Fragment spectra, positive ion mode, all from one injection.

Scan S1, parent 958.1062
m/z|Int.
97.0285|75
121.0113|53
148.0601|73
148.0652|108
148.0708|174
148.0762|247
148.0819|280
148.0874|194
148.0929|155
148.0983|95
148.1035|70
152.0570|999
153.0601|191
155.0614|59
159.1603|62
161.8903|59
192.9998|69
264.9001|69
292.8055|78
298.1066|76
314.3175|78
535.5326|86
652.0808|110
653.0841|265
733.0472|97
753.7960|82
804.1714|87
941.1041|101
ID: Best ion formula, uncertain: C28H35N9O23P3+. A better scan would help confirm this. It comes off at 12.7 min.
Annotated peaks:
  97.0285 C5H5O2+
  152.0570 C5H6N5O+
  159.1603 C7H19N4+
  941.1041 C28H34N9O22P3+•

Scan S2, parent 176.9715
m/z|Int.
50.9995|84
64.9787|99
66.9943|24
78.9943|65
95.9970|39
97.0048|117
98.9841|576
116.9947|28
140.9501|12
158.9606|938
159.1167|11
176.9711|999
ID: [M+H]+ of CH6O6P2; best candidate, uncertain: Medronic acid, O=P(O)(O)CP(=O)(O)O. Class: Organic phosphonic acids and derivatives. It comes off at 12.7 min.
Annotated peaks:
  97.0048 CH6O3P+ (HPO3 lost)
  158.9606 CH5O5P2+ (H2O lost)
  176.9711 CH7O6P2+ precursor
Candidates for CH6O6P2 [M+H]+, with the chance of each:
  0.65 Medronic acid, O=P(O)(O)CP(=O)(O)O
  0.35 not listed

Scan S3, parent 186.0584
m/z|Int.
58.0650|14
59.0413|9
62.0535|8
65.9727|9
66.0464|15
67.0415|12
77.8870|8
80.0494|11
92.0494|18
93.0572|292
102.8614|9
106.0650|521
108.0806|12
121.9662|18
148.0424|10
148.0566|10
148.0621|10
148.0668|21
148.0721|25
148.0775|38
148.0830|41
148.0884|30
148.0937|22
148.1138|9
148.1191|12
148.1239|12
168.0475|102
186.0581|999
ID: Likely formula C8H11NO2S ([M+H]+, ion C8H12NO2S+). Class: Pyridines and derivatives. It comes off at 12.6 min.
Annotated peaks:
  93.0572 C6H7N+•
  106.0650 C7H8N+ (CH4O2S lost)
  168.0475 C8H10NOS+ (H2O lost)
  186.0581 C8H12NO2S+ precursor

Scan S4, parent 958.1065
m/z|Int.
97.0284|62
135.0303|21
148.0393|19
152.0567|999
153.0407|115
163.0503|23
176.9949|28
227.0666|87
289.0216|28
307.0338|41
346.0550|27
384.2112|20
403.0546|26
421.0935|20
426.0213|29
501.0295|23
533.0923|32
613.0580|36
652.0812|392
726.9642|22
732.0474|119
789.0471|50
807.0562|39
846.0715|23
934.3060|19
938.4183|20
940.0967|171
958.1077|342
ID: Likely formula C28H35N9O23P3 ([M]+, ion C28H35N9O23P3+). It comes off at 12.6 min.
Annotated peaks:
  97.0284 C5H5O2+
  152.0567 C5H6N5O+
  153.0407 C5H5N4O2+
  940.0967 C28H33N9O22P3+ (H2O lost)
  958.1077 C28H35N9O23P3+ precursor

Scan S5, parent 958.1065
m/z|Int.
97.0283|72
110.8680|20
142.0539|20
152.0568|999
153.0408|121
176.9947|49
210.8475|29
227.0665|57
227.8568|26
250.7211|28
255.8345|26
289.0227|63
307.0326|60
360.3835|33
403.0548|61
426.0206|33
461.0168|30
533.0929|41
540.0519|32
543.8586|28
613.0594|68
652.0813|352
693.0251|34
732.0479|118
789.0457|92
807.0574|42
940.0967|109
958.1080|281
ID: Likely formula C28H35N9O23P3 ([M]+, ion C28H35N9O23P3+). It comes off at 12.8 min.
Annotated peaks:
  97.0283 C5H5O2+
  152.0568 C5H6N5O+
  153.0408 C5H5N4O2+
  176.9947 C5H6O5P+
  227.0665 C9H11N2O5+
  940.0967 C28H33N9O22P3+ (H2O lost)
  958.1080 C28H35N9O23P3+ precursor

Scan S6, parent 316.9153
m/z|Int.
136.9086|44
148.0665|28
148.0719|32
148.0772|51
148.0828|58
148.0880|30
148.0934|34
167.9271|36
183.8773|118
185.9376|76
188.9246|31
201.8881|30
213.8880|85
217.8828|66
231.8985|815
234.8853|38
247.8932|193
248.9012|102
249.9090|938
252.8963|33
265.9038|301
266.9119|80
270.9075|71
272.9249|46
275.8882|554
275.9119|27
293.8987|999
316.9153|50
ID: Likely inorganic or metal-containing ion. It comes off at 12.6 min.

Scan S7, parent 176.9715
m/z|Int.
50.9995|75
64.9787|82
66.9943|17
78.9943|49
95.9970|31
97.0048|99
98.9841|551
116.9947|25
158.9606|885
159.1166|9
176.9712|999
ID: [M+H]+ of CH6O6P2; best candidate, uncertain: Medronic acid, O=P(O)(O)CP(=O)(O)O. Class: Organic phosphonic acids and derivatives. It comes off at 12.8 min.
Annotated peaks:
  97.0048 CH6O3P+ (HPO3 lost)
  158.9606 CH5O5P2+ (H2O lost)
  176.9712 CH7O6P2+ precursor
Candidates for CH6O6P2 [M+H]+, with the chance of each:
  0.65 Medronic acid, O=P(O)(O)CP(=O)(O)O
  0.35 not listed

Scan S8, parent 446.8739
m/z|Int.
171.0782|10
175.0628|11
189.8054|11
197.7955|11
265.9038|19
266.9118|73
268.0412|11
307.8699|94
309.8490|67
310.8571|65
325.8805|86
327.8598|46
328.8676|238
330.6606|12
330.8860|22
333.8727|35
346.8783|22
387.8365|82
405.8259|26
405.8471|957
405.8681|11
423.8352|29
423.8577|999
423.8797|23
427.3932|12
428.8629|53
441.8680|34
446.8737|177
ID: Likely inorganic or metal-containing ion. It comes off at 12.6 min.

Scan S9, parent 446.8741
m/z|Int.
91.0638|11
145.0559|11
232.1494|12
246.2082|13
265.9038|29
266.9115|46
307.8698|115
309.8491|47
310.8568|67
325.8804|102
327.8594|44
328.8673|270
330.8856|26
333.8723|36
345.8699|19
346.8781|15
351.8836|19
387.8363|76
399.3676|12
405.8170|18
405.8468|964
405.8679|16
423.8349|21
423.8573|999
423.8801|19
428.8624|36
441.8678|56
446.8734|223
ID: Likely inorganic or metal-containing ion. It comes off at 12.8 min.

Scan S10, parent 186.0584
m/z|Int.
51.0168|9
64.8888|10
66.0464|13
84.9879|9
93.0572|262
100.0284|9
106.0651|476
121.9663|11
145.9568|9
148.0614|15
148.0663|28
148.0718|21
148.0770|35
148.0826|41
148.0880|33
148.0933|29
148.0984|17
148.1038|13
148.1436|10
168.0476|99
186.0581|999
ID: Likely formula C8H11NO2S ([M+H]+, ion C8H12NO2S+). Class: Pyridines and derivatives. A better scan would help confirm this. It comes off at 12.8 min.
Annotated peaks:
  93.0572 C6H7N+•
  106.0651 C7H8N+ (CH4O2S lost)
  168.0476 C8H10NOS+ (H2O lost)
  186.0581 C8H12NO2S+ precursor

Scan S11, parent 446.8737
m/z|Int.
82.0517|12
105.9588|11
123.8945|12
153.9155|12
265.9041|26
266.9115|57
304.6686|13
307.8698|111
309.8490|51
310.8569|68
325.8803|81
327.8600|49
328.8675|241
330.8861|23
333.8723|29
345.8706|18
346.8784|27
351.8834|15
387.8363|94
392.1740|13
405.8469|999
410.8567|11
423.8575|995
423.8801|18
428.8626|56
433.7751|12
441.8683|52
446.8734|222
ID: Likely inorganic or metal-containing ion. It comes off at 12.7 min.

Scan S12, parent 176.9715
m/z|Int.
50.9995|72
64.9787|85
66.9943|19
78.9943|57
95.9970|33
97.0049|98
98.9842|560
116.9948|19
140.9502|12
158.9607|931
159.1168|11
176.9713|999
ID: [M+H]+ of CH6O6P2; best candidate, uncertain: Medronic acid, O=P(O)(O)CP(=O)(O)O. Class: Organic phosphonic acids and derivatives. It comes off at 12.7 min.
Annotated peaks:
  97.0049 CH6O3P+ (HPO3 lost)
  158.9607 CH5O5P2+ (H2O lost)
  176.9713 CH7O6P2+ precursor
Candidates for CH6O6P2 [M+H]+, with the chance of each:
  0.65 Medronic acid, O=P(O)(O)CP(=O)(O)O
  0.35 not listed

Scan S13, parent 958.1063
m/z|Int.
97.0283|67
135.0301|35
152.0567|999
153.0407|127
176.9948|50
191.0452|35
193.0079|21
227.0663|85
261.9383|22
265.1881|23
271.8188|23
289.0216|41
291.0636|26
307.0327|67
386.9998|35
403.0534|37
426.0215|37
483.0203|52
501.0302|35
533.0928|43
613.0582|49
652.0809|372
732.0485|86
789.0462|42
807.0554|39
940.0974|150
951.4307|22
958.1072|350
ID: Likely formula C28H35N9O23P3 ([M]+, ion C28H35N9O23P3+). It comes off at 12.7 min.
Annotated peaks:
  97.0283 C5H5O2+
  152.0567 C5H6N5O+
  153.0407 C5H5N4O2+
  176.9948 C5H6O5P+
  227.0663 C9H11N2O5+
  958.1072 C28H35N9O23P3+ precursor

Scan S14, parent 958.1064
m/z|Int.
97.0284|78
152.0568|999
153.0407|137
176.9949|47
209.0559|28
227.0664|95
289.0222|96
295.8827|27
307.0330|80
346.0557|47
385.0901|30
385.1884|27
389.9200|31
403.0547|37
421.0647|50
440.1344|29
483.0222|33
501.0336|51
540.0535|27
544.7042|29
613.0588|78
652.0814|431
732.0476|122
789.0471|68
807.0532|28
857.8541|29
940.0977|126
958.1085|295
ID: Likely formula C28H35N9O23P3 ([M]+, ion C28H35N9O23P3+). It comes off at 12.7 min.
Annotated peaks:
  97.0284 C5H5O2+
  152.0568 C5H6N5O+
  153.0407 C5H5N4O2+
  176.9949 C5H6O5P+
  227.0664 C9H11N2O5+
  289.0222 C9H10N2O7P+
  958.1085 C28H35N9O23P3+ precursor

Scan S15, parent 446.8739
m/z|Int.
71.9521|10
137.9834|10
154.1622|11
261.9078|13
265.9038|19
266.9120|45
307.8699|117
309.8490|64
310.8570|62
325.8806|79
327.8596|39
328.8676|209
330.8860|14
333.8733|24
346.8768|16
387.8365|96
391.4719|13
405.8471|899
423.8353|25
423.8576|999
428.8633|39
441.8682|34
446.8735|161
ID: Likely inorganic or metal-containing ion. It comes off at 12.7 min.

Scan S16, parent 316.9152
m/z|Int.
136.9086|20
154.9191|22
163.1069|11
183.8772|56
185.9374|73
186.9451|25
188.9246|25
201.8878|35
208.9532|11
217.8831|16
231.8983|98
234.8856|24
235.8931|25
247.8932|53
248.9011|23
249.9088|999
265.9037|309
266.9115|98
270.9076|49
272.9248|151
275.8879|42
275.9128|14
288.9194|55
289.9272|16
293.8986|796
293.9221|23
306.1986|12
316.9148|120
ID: Likely inorganic or metal-containing ion. It comes off at 12.7 min.

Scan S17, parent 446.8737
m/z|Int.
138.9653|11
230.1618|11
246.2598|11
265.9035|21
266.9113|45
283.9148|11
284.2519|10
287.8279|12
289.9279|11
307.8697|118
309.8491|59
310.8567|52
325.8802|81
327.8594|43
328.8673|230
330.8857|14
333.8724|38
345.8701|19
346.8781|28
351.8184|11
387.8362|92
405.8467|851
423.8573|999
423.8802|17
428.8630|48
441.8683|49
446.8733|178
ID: Likely inorganic or metal-containing ion. It comes off at 12.7 min.

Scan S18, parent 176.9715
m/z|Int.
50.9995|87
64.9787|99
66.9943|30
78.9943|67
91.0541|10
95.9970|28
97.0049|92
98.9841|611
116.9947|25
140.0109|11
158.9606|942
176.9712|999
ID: [M+H]+ of CH6O6P2; best candidate, uncertain: Medronic acid, O=P(O)(O)CP(=O)(O)O. Class: Organic phosphonic acids and derivatives. It comes off at 12.8 min.
Annotated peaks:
  97.0049 CH6O3P+ (HPO3 lost)
  158.9606 CH5O5P2+ (H2O lost)
  176.9712 CH7O6P2+ precursor
Candidates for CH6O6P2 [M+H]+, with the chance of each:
  0.65 Medronic acid, O=P(O)(O)CP(=O)(O)O
  0.35 not listed

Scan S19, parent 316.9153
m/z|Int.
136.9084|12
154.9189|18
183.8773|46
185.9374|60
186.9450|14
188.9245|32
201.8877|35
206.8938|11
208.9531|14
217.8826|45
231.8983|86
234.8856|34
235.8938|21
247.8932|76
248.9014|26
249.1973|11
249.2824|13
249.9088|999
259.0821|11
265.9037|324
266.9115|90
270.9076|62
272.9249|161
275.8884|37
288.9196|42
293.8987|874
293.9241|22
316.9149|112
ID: Likely inorganic or metal-containing ion. It comes off at 12.8 min.

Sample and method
Species: Escherichia coli
Mass spectrometer: Orbitrap Fusion Lumos
Preparation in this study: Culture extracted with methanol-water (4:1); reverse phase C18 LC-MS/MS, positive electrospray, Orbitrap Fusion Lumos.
Bile acid set: conjugated (TG)
Material: bacterial culture
Extract: methanol-water (4:1)
Strain: BL21(DE3)
Method: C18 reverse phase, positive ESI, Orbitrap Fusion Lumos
Treatment: taurocholic acid and glycocholic acid
Genotype: expressing Bifidobacterium bile salt hydrolase
Data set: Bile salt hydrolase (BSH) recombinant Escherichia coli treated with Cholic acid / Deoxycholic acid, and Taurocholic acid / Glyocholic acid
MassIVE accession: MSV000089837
